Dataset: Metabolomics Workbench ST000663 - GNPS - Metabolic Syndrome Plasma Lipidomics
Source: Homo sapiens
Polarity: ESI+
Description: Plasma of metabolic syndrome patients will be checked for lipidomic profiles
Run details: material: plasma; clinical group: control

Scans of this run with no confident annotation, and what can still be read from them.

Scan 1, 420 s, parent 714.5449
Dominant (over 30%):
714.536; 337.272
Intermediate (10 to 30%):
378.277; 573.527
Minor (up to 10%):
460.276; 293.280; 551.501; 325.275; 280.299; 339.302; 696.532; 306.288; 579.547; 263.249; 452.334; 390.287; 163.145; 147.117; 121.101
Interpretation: Mass differences fit C2H8NO4P to 573.527. No formula scored well. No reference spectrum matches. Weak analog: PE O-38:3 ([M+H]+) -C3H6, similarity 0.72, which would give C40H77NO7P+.

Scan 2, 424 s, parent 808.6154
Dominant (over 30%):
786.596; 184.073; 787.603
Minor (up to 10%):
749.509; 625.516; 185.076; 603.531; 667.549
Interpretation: Tentative composition C45H88NNaO7P+. Another ion of the same compound would help confirm this.

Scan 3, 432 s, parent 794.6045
Dominant (over 30%):
794.600 [C46H85NO7P+ (precursor)]
Intermediate (10 to 30%):
653.549; 184.074 [C5H15NO4P+]
Minor (up to 10%):
526.327; 792.049
Interpretation: Ion C46H85NO7P+, likely [M+H]+ of C46H84NO7P; structure open. Class: Glycerophospholipids.

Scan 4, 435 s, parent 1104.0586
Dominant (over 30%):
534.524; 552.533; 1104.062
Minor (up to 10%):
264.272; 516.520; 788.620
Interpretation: Tentative composition C70H139N2O6+. Some main peaks are unassigned, so the spectrum may be mixed.

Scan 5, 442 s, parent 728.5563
Dominant (over 30%):
728.557 [C41H79NO7P+ (precursor)]; 337.274 [C21H37O3+]; 392.292 [C20H43NO4P+]
Intermediate (10 to 30%):
587.539 [C39H71O3+]
Minor (up to 10%):
460.281 [C23H43NO6P+]; 339.290 [C21H39O3+]; 307.299 [C21H39O+]; 294.315 [C20H40N+]; 710.547; 390.276
Interpretation: Tentatively the lipid PE O-36:3 (C41H78NO7P, [M+H]+).

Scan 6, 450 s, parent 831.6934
Dominant (over 30%):
831.692 [C47H96N2O7P+ (precursor)]
Intermediate (10 to 30%):
184.074 [C5H15NO4P+]; 773.646 [C45H90O7P+ (loss of C2H6N2)]
Minor (up to 10%):
813.678
Interpretation: Ion C47H96N2O7P+, likely [M+H]+ of C47H95N2O7P; structure open. This scan alone may not settle the call.

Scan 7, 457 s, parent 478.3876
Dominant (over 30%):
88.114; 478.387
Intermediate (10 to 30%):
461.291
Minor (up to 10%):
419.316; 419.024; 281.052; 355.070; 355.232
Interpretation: Composition C29H52NO4+; not identified further. This scan alone may not settle the call. Some main peaks are unassigned, so the spectrum may be mixed.

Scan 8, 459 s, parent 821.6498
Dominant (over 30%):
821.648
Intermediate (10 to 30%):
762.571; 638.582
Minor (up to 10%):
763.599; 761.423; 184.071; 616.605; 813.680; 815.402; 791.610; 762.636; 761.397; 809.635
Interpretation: Composition C46H91N2NaO6P+; not identified further.

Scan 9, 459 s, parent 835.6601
Dominant (over 30%):
835.663 [C47H93N2NaO6P+ (precursor)]
Intermediate (10 to 30%):
776.590 [C44H84NNaO6P+ (loss of C3H9N)]; 652.599
Interpretation: Ion C47H93N2NaO6P+, likely [M+Na]+ of C47H93N2O6P; structure open.

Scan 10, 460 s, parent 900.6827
Dominant (over 30%):
900.678 [C54H95NO7P+ (precursor)]
Intermediate (10 to 30%):
184.072 [C5H15NO4P+]; 813.668 [C54H87NO4+•]; 813.692
Minor (up to 10%):
602.347; 841.587; 813.731; 842.689; 602.375
Interpretation: Ion C54H95NO7P+, likely [M+H]+ of C54H94NO7P; structure open.

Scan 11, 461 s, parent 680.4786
Dominant (over 30%):
663.451 [C42H64O4P+ (loss of NH3)]; 607.388 [C38H56O4P+ (loss of C4H11N)]
Intermediate (10 to 30%):
551.325 [C34H48O4P+]; 495.266 [C30H40O4P+]
Minor (up to 10%):
680.474 [C42H67NO4P+ (precursor)]; 439.204 [C26H32O4P+]
Interpretation: Likely Tris(2,4-di-tert-butylphenyl)phosphate, CC(C)(C)c1ccc(OP(=O)(Oc2ccc(C(C)(C)C)cc2C(C)(C)C)Oc2ccc(C(C)(C)C)cc2C(C)(C)C)c(C(C)(C)C)c1 or a close isomer (C42H63O4P, [M+NH4]+).
Possible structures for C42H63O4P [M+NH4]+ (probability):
- Tris(2,4-di-tert-butylphenyl)phosphate, CC(C)(C)c1ccc(OP(=O)(Oc2ccc(C(C)(C)C)cc2C(C)(C)C)Oc2ccc(C(C)(C)C)cc2C(C)(C)C)c(C(C)(C)C)c1 (0.39)
- tris(3,5-ditert-butylphenyl) phosphate, CC(C)(C)c1cc(OP(=O)(Oc2cc(C(C)(C)C)cc(C(C)(C)C)c2)Oc2cc(C(C)(C)C)cc(C(C)(C)C)c2)cc(C(C)(C)C)c1 (0.04)
- other (0.57)

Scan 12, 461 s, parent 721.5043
Dominant (over 30%):
721.506 [C44H70N2O4P+ (precursor)]
Intermediate (10 to 30%):
495.269 [C30H40O4P+]; 580.538
Minor (up to 10%):
59.063; 551.307 [C32H44N2O4P+]; 184.074 [C5H15NO4P+]
Interpretation: Tentative composition C44H70N2O4P+. Another ion of the same compound would help confirm this.

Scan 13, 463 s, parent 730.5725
Dominant (over 30%):
730.572 [C41H81NO7P+ (precursor)]; 339.288 [C21H39O3+]
Intermediate (10 to 30%):
392.291 [C20H43NO4P+]; 589.551
Minor (up to 10%):
462.297 [C23H45NO6P+]; 307.297; 294.316 [C20H40N+]; 712.555; 367.325; 265.248; 308.287
Interpretation: Tentatively the lipid PE O-36:2 (C41H80NO7P, [M+H]+).

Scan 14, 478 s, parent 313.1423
Dominant (over 30%):
149.024 [C8H5O3+]; 91.055 [C7H7+]
Intermediate (10 to 30%):
57.041
Interpretation: [M+H]+ of C19H20O4; a weak lead is Benzyl butyl phthalate, CCCCOC(=O)c1ccccc1C(=O)OCc1ccccc1 or something close to it. Class: Benzene and substituted derivatives.
Possible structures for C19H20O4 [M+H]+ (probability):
- Benzyl butyl phthalate, CCCCOC(=O)c1ccccc1C(=O)OCc1ccccc1 (0.68)
- 2-(5-phenylpentoxycarbonyl)benzoic acid, O=C(O)c1ccccc1C(=O)OCCCCCc1ccccc1 (0.03)
- other (0.29)

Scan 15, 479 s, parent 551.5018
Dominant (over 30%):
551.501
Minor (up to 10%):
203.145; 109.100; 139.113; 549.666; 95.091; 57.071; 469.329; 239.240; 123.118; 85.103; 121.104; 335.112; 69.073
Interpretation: Tentative composition C35H67O4+. This scan alone may not settle the call.

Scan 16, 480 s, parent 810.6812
Dominant (over 30%):
792.669 [C48H90NO7+ (loss of H2O)]; 630.617 [C42H80NO2+]; 810.684 [C48H92NO8+ (precursor)]
Intermediate (10 to 30%):
184.073 [C9H12O4+•]; 264.268 [C18H34N+]; 612.606 [C42H78NO+]
Minor (up to 10%):
648.628 [C42H82NO3+]; 262.254 [C18H32N+]; 614.621
Interpretation: Tentatively the lipid HexCer 42:2;O2 (C48H91NO8, [M+H]+).

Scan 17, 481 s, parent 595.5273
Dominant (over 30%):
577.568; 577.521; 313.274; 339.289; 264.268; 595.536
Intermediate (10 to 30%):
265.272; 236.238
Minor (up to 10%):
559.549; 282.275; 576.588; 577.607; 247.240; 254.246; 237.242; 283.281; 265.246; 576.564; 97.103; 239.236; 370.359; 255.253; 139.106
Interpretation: Composition C37H71O5+; not identified further.

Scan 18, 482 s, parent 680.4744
Dominant (over 30%):
663.449; 607.390 [C38H56O4P+ (loss of C4H11N)]; 495.264 [C30H40O4P+]; 551.327 [C34H48O4P+]
Minor (up to 10%):
439.201 [C26H32O4P+]; 680.473 [C42H67NO4P+ (precursor)]; 607.420
Interpretation: Composition C42H67NO4P+; not identified further. Class: Organic phosphoric acids and derivatives.

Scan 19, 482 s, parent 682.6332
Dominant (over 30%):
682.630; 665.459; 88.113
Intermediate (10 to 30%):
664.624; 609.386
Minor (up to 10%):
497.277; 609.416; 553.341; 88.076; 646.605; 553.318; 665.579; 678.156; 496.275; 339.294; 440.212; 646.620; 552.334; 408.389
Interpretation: Composition C42H84NO5+; not identified further.
